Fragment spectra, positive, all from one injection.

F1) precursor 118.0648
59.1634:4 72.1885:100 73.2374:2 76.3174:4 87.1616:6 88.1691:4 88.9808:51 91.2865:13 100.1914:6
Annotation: Best ion formula, uncertain: C8H8N+. This scan alone may not settle the call. Much of the strong signal is not assigned to this ion. RT 533 s.

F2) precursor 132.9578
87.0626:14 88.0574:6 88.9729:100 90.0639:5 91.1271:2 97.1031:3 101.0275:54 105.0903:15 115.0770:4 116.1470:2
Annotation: Reads as inorganic or metal-containing ion. This scan alone may not settle the call. Confidence 0.70. RT 541 s.

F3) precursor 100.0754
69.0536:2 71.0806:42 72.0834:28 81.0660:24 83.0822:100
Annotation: Best ion formula, uncertain: C5H10NO+. Much of the strong signal is not assigned to this ion. RT 513 s.

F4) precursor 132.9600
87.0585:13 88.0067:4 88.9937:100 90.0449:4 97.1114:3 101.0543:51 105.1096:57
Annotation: Reads as inorganic or metal-containing ion. This scan alone may not settle the call. Confidence 0.78. RT 617 s.

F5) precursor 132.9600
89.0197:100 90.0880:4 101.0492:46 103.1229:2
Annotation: Reads as inorganic or metal-containing ion. This scan alone may not settle the call. Confidence 0.78. RT 595 s.

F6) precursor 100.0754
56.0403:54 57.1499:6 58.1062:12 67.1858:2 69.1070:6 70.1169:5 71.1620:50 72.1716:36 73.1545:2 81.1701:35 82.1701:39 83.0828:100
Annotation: Best ion formula, uncertain: C5H10NO+. Much of the strong signal is not assigned to this ion. RT 512 s.

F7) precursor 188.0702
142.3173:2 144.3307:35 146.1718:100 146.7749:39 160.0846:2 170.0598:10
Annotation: Best ion formula, uncertain: C11H10NO2+. Much of the strong signal is not assigned to this ion. RT 524 s.

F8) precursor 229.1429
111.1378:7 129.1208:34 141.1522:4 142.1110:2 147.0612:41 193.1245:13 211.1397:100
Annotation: Likely formula C12H20O4 ([M+H]+, ion C12H21O4+). Much of the strong signal is not assigned to this ion. RT 417 s.

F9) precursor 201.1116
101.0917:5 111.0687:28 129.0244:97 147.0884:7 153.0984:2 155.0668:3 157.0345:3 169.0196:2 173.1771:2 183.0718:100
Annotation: Best ion formula, uncertain: C10H17O4+. This scan alone may not settle the call. Much of the strong signal is not assigned to this ion. RT 411 s.

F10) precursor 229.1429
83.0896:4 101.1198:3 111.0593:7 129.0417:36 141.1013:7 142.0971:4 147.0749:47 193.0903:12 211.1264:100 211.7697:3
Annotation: Best ion formula, uncertain: C12H21O4+. This scan alone may not settle the call. Much of the strong signal is not assigned to this ion. RT 373 s.

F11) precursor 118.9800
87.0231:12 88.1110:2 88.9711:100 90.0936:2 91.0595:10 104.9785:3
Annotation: Reads as inorganic or metal-containing ion. This scan alone may not settle the call. Confidence 0.78. RT 583 s.

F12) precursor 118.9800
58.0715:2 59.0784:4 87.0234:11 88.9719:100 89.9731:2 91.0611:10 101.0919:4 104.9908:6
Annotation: Reads as inorganic or metal-containing ion. This scan alone may not settle the call. Confidence 0.78. RT 522 s.

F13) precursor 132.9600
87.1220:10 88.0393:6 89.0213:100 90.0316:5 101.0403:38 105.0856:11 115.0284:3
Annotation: Reads as inorganic or metal-containing ion. This scan alone may not settle the call. Confidence 0.78. RT 566 s.

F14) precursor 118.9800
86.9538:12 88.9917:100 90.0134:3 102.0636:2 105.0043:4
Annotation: Reads as inorganic or metal-containing ion. This scan alone may not settle the call. Confidence 0.78. RT 615 s.

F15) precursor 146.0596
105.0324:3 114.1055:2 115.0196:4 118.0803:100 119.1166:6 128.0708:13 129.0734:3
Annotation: Best ion formula, uncertain: C9H8NO+. This scan alone may not settle the call. Much of the strong signal is not assigned to this ion. RT 540 s.

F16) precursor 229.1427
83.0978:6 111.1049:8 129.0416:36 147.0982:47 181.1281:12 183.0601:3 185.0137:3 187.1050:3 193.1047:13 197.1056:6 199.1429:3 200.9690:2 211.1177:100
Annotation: Best ion formula, uncertain: C12H21O4+. This scan alone may not settle the call. Much of the strong signal is not assigned to this ion. RT 576 s.

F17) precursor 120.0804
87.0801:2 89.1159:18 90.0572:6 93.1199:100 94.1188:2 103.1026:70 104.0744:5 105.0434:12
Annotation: Best ion formula, uncertain: C8H10N+. This scan alone may not settle the call. Much of the strong signal is not assigned to this ion. RT 471 s.

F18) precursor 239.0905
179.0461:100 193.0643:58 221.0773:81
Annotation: Best ion formula, uncertain: C12H15O5+. This scan alone may not settle the call. Much of the strong signal is not assigned to this ion. RT 615 s.

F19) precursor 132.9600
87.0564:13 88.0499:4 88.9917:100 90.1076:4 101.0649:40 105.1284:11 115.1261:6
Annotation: Reads as inorganic or metal-containing ion. This scan alone may not settle the call. Confidence 0.78. RT 525 s.

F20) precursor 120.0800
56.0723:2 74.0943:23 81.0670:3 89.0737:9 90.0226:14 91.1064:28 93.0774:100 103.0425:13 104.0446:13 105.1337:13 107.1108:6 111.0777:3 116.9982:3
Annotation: Best ion formula, uncertain: C8H10N+. This scan alone may not settle the call. Much of the strong signal is not assigned to this ion. RT 500 s.

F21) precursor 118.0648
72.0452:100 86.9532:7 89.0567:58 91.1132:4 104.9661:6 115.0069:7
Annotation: Best ion formula, uncertain: C8H8N+. This scan alone may not settle the call. Much of the strong signal is not assigned to this ion. RT 528 s.

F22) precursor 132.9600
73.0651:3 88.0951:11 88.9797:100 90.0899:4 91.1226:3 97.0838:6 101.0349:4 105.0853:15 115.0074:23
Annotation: Reads as inorganic or metal-containing ion. This scan alone may not settle the call. Confidence 0.78. RT 372 s.

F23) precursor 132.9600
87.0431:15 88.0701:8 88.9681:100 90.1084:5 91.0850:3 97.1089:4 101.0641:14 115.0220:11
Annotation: Reads as inorganic or metal-containing ion. This scan alone may not settle the call. Confidence 0.78. RT 450 s.

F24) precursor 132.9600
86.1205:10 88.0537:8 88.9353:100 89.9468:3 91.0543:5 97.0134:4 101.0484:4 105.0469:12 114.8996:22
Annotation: Reads as inorganic or metal-containing ion. This scan alone may not settle the call. Confidence 0.78. RT 407 s.

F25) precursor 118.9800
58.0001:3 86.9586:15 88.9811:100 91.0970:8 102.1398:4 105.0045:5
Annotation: Reads as inorganic or metal-containing ion. This scan alone may not settle the call. Confidence 0.78. RT 549 s.

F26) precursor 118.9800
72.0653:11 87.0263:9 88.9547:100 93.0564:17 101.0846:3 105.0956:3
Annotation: Reads as inorganic or metal-containing ion. This scan alone may not settle the call. Confidence 0.78. RT 498 s.

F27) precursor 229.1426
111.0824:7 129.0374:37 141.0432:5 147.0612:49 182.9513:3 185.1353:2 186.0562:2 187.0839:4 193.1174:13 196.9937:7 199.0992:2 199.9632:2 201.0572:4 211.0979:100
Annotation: Ion formula C12H21O4+; adduct and structure open. This scan alone may not settle the call. Much of the strong signal is not assigned to this ion. RT 552 s.

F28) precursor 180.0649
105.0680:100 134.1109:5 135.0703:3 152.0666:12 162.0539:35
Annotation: Ion formula C9H10NO3+; adduct and structure open. This scan alone may not settle the call. Much of the strong signal is not assigned to this ion. RT 566 s.

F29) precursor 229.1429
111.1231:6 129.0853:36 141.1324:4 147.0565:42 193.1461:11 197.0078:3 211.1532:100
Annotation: Best ion formula, uncertain: C12H21O4+. This scan alone may not settle the call. Much of the strong signal is not assigned to this ion. RT 464 s.

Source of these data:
Sample origin: Homo sapiens
Instrument: LTQ Orbitrap Velos (Thermo Scientific)
Study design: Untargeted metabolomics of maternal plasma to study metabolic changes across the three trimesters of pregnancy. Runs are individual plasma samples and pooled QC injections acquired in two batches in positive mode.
Material: maternal plasma
Dataset: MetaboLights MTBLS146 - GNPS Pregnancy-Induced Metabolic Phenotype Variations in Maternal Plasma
